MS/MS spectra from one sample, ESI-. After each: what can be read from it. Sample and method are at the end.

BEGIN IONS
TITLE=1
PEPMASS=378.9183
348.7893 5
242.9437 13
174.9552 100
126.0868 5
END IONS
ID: Likely inorganic or metal-containing ion. It comes off at 1316 s. CE 25.

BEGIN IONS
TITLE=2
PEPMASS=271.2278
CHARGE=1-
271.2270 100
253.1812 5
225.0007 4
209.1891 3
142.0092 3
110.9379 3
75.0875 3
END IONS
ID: Ion formula C16H31O3-; adduct and structure open. A better scan would help confirm this. It comes off at 1317 s. CE 25.

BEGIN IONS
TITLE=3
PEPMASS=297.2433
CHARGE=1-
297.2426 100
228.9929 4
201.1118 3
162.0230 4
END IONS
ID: Tentative composition C18H33O3-. A better scan would help confirm this. It comes off at 1317 s. CE 25.

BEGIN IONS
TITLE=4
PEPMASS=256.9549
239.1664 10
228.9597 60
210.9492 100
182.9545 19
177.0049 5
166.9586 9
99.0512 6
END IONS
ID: Likely inorganic or metal-containing ion. It comes off at 1318 s. CE 25.

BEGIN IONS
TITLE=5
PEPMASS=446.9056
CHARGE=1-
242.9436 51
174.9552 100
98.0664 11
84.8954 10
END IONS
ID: Likely inorganic or metal-containing ion. It comes off at 1318 s. CE 25.

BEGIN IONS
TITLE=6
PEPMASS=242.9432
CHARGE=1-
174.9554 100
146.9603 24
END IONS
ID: Likely inorganic or metal-containing ion. A better scan would help confirm this. The spectrum may be mixed. It comes off at 1318 s. CE 25.

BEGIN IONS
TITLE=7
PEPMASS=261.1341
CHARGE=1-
261.1346 47 C12H21O6- precursor
187.0970 100 C9H15O4- (loss of C3H6O2)
140.9594 14
125.0958 44
75.0750 15
END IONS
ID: Tentative composition C12H21O6-. The spectrum may be mixed. It comes off at 1318 s. CE 25.

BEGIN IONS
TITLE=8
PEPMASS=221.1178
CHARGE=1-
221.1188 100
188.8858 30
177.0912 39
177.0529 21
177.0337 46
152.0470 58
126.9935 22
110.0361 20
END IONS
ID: Tentative composition C13H17O3-. A better scan would help confirm this. The spectrum may be mixed. It comes off at 1319 s. CE 25.

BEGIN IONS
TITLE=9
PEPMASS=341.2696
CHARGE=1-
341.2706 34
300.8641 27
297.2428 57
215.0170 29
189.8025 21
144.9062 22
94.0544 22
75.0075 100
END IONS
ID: Tentative composition C20H37O4-. The spectrum may be mixed. It comes off at 1319 s. CE 25.

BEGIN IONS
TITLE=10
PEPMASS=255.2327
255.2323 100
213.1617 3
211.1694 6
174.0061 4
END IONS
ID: Tentative composition C16H31O2-. A better scan would help confirm this. It comes off at 1319 s. CE 25.

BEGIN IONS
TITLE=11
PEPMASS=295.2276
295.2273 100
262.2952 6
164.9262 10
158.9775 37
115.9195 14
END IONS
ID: Likely inorganic or metal-containing ion. A better scan would help confirm this. It comes off at 1319 s. CE 25.

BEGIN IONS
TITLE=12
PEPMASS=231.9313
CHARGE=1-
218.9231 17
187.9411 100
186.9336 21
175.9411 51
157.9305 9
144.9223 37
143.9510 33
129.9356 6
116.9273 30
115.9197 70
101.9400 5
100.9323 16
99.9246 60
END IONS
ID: Likely inorganic or metal-containing ion. It comes off at 1319 s. CE 25.

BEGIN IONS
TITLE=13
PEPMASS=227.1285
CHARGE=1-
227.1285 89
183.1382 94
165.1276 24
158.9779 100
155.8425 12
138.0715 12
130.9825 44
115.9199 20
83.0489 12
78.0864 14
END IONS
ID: Ion formula C12H19O4-; adduct and structure open. The spectrum may be mixed. It comes off at 1320 s. CE 25.

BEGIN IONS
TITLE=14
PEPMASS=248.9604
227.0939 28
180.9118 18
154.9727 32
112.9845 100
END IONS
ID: Likely inorganic or metal-containing ion. The spectrum may be mixed. It comes off at 1320 s. CE 25.

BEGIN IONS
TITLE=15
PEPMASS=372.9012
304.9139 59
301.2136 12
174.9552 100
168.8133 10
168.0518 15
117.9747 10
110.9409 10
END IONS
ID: Likely inorganic or metal-containing ion. A better scan would help confirm this. It comes off at 1321 s. CE 25.

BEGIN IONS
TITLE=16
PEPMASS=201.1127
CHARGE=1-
201.1125 100 C10H17O4- precursor
183.1025 11 C10H15O3- (loss of H2O)
167.0100 4
157.1218 6
157.0858 10
139.1117 23 C9H15O- (loss of CH2O3)
139.0759 9 C8H11O2- (loss of C2H6O2)
END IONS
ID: [M-H]- of C10H18O4; a weak lead is Sebacic acid, O=C(O)CCCCCCCCC(=O)O or something close to it. It comes off at 1321 s. CE 25.
Ranked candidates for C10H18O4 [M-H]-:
- Sebacic acid, O=C(O)CCCCCCCCC(=O)O 0.34
- other 0.66

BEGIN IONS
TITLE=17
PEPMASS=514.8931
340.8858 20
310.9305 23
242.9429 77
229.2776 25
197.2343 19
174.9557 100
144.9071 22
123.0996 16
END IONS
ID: Likely inorganic or metal-containing ion. It comes off at 1322 s. CE 25.

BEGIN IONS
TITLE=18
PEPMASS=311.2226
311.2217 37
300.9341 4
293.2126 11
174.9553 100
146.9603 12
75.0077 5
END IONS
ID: Tentative composition C18H31O4-. Some main peaks are unassigned, so the spectrum may be mixed. The spectrum may be mixed. It comes off at 1322 s. CE 25.

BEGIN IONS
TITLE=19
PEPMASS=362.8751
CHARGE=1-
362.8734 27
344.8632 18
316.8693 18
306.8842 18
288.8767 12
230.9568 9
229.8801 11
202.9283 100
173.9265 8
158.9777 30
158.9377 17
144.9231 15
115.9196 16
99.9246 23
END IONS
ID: Likely inorganic or metal-containing ion. It comes off at 1323 s. CE 25.

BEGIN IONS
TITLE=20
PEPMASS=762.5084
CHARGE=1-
327.2323 96 C22H31O2-
293.8985 35
255.2331 100 C16H31O2-
231.8624 36
159.8905 38
112.9847 37
110.9399 32
END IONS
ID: Likely the lipid PE 38:6 (C43H74NO8P, [M-H]-). A better scan would help confirm this. It comes off at 1323 s. CE 25.

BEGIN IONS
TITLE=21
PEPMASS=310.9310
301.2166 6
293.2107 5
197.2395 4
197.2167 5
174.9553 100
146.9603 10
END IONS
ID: Likely inorganic or metal-containing ion. It comes off at 1323 s. CE 25.

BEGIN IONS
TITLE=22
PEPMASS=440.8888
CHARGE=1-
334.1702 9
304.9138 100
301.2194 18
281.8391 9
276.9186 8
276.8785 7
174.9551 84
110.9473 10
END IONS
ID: Likely inorganic or metal-containing ion. A better scan would help confirm this. It comes off at 1323 s. CE 25.

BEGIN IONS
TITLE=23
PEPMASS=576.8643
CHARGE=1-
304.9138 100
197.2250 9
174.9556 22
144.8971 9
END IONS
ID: Likely inorganic or metal-containing ion. A better scan would help confirm this. It comes off at 1323 s. CE 25.

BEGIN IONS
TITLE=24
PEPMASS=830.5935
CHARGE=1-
770.5675 79
297.7196 19
279.2321 100 C18H31O2-
229.0013 18
170.0590 18 C4H13NO4P-
168.0461 17 C11H6NO-
144.9011 15
135.1260 17
85.9555 17
END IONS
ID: A weak lead: PC 36:2, C44H84NO8P, [M+HCOO]-. It comes off at 1324 s. CE 25.

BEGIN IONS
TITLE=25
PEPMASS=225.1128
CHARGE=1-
225.1126 100 C12H17O4- precursor
197.2266 18
181.1226 42 C11H17O2- (loss of CO2)
163.1135 17 C11H15O- (loss of CH2O3)
148.8119 17
124.8286 15
END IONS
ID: C12H17O4-; most likely C12H18O4 as [M-H]-. No structure assigned. A better scan would help confirm this. The spectrum may be mixed. It comes off at 1324 s. CE 25.

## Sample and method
Acquired on: Thermo Q Exactive Plus Orbitrap
Method: negative mode, reversed phase C18
Run type: pooled QC
Run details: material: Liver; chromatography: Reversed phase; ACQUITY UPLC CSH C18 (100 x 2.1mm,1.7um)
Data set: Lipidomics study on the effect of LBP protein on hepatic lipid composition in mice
